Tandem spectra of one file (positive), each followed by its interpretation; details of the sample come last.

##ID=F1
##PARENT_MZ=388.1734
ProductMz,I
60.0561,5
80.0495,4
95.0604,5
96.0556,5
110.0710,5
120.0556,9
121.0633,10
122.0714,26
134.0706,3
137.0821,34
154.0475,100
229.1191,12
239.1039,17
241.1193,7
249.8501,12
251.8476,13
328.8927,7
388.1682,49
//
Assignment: Low-mass fragments fit 137.0821 C6H9N4+, 122.0714 C6H8N3+, 120.0556 C6H6N3+, 96.0556 C4H6N3+. Eluted at 4.2 min.

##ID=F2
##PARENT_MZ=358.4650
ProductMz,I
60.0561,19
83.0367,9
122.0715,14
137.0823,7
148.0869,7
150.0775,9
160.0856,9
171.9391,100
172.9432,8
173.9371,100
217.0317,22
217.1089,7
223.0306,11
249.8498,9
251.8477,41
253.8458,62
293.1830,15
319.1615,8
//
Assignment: Low-mass fragments fit 150.0775 C6H8N5+, 148.0869 C8H10N3+, 137.0823 C6H9N4+, 122.0715 C6H8N3+. Eluted at 3.8 min.

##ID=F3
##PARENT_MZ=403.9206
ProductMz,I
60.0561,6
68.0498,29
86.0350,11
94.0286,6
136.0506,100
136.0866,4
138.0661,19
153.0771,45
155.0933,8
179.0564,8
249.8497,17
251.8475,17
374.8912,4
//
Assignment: Low-mass fragments fit 153.0771 C6H9N4O+, 138.0661 C6H8N3O+, 94.0286 C5H4NO+, 68.0498 C4H6N+. Eluted at 4.1 min.

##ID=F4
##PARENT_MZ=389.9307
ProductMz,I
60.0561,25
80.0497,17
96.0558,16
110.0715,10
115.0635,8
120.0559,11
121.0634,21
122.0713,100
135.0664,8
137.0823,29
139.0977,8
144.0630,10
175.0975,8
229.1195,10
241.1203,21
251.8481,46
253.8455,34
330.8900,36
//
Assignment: Low-mass fragments fit 139.0977 C6H11N4+, 137.0823 C6H9N4+, 135.0664 C6H7N4+, 122.0713 C6H8N3+, 120.0559 C6H6N3+, 110.0715 C5H8N3+, 96.0558 C4H6N3+, 80.0497 C5H6N+. Eluted at 4.1 min.

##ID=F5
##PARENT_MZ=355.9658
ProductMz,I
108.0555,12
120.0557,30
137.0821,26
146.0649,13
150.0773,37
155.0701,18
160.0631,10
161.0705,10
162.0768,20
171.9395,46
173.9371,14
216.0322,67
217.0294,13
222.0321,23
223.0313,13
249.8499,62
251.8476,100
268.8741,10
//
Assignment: Low-mass fragments fit 155.0701 C8H11O3+, 150.0773 C6H8N5+, 137.0821 C6H9N4+, 120.0557 C6H6N3+, 108.0555 C5H6N3+. Eluted at 3.9 min.

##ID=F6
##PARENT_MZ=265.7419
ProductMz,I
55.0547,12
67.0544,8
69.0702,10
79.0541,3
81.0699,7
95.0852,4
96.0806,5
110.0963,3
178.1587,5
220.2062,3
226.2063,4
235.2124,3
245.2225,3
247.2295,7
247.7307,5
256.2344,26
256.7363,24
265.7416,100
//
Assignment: Neutral losses: H2O to 247.7307. Eluted at 4.7 min.

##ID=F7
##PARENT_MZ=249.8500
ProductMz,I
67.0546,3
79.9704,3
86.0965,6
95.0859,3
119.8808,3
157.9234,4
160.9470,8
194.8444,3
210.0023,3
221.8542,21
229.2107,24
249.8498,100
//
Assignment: The ion is C5H2Br2NO+. A better scan would help confirm this. Eluted at 4.6 min.

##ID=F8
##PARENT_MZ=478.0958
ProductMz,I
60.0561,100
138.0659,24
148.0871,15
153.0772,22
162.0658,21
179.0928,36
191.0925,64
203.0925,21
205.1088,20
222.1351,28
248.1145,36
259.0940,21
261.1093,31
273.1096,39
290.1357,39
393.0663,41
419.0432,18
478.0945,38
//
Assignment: Low-mass fragments fit 162.0658 C8H8N3O+, 153.0772 C6H9N4O+, 148.0871 C8H10N3+, 138.0659 C6H8N3O+. Eluted at 3.6 min.

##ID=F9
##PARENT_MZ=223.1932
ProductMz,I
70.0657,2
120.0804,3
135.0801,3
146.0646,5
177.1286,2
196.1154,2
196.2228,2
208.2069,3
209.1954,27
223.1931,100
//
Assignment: Low-mass fragments fit 120.0804 C8H10N+. Eluted at 3.9 min.

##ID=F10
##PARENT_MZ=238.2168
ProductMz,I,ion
55.0547,1,C4H7+
58.0656,7,C3H8N+
60.0561,1,
69.0702,1,C5H9+
70.0655,1,C4H8N+
84.0811,1,C5H10N+
96.0806,1,C6H10N+
138.0493,1,
142.1223,1,C8H16NO+
222.2209,1,
224.2016,1,C14H26NO+
229.1926,1,
229.2119,3,
236.2015,1,
238.2168,100,C15H28NO+ precursor
//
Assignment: The ion is C15H28NO+. A better scan would help confirm this. Eluted at 3.9 min.

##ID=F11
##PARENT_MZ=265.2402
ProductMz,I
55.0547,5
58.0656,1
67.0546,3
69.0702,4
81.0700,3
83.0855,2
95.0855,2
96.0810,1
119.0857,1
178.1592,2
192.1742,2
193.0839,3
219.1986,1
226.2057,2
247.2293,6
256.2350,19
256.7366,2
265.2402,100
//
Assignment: Neutral losses: H2O to 247.2293. Low-mass fragments fit 96.0810 C6H10N+. Eluted at 4.7 min.

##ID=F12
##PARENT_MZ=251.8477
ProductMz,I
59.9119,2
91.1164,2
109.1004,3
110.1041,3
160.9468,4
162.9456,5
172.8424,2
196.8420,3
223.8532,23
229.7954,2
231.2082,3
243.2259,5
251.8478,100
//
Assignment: Likely inorganic or metal-containing ion. Eluted at 4.6 min.

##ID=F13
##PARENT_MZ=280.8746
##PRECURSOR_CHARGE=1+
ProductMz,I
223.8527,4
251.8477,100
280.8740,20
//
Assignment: Likely inorganic or metal-containing ion. Eluted at 3.8 min.

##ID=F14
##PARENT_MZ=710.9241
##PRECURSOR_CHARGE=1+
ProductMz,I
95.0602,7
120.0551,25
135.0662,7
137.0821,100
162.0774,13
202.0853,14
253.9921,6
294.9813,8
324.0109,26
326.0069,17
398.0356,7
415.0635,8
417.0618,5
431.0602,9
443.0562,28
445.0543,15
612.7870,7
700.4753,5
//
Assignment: Low-mass fragments fit 162.0774 C7H8N5+, 137.0821 C6H9N4+, 135.0662 C6H7N4+, 120.0551 C6H6N3+, 95.0602 C5H7N2+. Eluted at 3.6 min.

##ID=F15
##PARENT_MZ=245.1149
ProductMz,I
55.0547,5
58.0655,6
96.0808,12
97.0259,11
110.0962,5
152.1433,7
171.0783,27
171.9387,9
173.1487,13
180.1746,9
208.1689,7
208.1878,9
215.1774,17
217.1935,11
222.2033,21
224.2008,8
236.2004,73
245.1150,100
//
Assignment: The ion is C13H18NaO3+. Another ion of the same compound would help confirm this. Eluted at 3.7 min.

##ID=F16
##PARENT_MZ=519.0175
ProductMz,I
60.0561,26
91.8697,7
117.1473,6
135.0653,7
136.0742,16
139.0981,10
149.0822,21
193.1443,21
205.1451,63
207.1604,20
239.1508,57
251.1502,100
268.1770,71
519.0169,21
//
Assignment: Low-mass fragments fit 149.0822 C7H9N4+, 139.0981 C6H11N4+, 135.0653 C5H11O4+. Eluted at 4.0 min.

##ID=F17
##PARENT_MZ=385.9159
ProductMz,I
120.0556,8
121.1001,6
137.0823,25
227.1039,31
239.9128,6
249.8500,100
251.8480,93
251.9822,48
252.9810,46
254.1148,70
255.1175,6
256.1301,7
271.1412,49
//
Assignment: Low-mass fragments fit 137.0823 C6H9N4+, 120.0556 C6H6N3+. Eluted at 4.5 min.

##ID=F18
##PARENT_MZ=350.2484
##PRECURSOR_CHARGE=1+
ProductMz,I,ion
54.9874,4,
85.8920,5,
105.0700,45,C8H9+
151.1594,5,
184.8967,5,
350.2488,100,C24H32NO+ precursor
//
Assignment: The ion is C24H32NO+. A better scan would help confirm this. Eluted at 4.5 min.

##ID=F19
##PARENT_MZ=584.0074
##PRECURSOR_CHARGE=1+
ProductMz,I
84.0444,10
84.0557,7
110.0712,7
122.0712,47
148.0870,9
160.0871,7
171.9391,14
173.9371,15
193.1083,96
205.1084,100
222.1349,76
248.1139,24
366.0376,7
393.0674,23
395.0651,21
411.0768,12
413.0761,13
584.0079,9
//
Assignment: Low-mass fragments fit 160.0871 C9H10N3+, 148.0870 C8H10N3+, 122.0712 C6H8N3+, 110.0712 C5H8N3+, 84.0557 C3H6N3+, 84.0444 C4H6NO+. Eluted at 3.9 min.

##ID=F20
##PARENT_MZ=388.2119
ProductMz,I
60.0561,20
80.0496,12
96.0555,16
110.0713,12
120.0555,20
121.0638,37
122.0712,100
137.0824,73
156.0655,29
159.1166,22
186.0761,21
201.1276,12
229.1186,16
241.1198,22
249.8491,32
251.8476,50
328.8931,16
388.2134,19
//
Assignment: Low-mass fragments fit 159.1166 C12H15+, 156.0655 C7H10NO3+, 137.0824 C6H9N4+, 122.0712 C6H8N3+, 120.0555 C6H6N3+, 110.0713 C5H8N3+, 96.0555 C4H6N3+, 80.0496 C5H6N+. Eluted at 4.2 min.

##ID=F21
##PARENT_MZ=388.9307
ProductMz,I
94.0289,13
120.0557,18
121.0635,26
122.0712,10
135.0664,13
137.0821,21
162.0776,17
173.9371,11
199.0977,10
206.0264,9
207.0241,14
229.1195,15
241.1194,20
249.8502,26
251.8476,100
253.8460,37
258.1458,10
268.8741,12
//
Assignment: Low-mass fragments fit 162.0776 C7H8N5+, 137.0821 C6H9N4+, 135.0664 C6H7N4+, 122.0712 C6H8N3+, 120.0557 C6H6N3+, 94.0289 C5H4NO+. Eluted at 4.0 min.

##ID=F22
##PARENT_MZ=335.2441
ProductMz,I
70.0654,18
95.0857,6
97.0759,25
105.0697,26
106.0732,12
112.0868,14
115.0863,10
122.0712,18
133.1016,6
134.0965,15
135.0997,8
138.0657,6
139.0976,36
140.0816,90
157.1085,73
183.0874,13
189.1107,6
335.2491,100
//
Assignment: Tentative formulas, best first: C18H31N4O2+ (88% of fragment height). The first would be C18H30N4O2 as [M+H]+. Under C18H31N4O2+: fragments: 183.0874 C7H11N4O2+, 157.1085 C6H13N4O+, 140.0816 C6H10N3O+, 139.0976 C6H11N4+, 138.0657 C6H8N3O+, 134.0965 C9H12N+, 133.1016 C10H13+, 122.0712 C6H8N3+, 115.0863 C5H11N2O+, 112.0868 C5H10N3+, 105.0697 C8H9+, 97.0759 C5H9N2+, 95.0857 C7H11+, 70.0654 C4H8N+. Eluted at 4.7 min.

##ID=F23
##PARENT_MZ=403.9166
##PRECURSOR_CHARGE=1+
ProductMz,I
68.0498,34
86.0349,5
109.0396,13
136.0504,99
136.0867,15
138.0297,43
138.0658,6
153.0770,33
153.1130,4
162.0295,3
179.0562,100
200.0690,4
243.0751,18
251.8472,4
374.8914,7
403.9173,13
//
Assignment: Likely formula C11H9Br2N5O2 ([M+H]+, ion C11H10Br2N5O2+). The selected precursor is its M+2 isotope peak. Eluted at 3.7 min.

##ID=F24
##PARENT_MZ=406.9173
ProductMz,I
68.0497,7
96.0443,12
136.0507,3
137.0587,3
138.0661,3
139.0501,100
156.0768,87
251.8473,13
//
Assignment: Low-mass fragments fit 156.0768 C6H10N3O2+, 139.0501 C6H7N2O2+, 96.0443 C5H6NO+, 68.0497 C4H6N+. Eluted at 3.8 min.

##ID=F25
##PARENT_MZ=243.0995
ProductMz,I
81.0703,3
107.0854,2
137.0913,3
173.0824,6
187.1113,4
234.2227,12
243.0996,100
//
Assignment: Low-mass fragments fit 173.0824 C9H9N4+, 107.0854 C8H11+, 81.0703 C6H9+. Eluted at 4.0 min.

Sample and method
Source given for the study: environmental samples
MS platform: Q Exactive
Method: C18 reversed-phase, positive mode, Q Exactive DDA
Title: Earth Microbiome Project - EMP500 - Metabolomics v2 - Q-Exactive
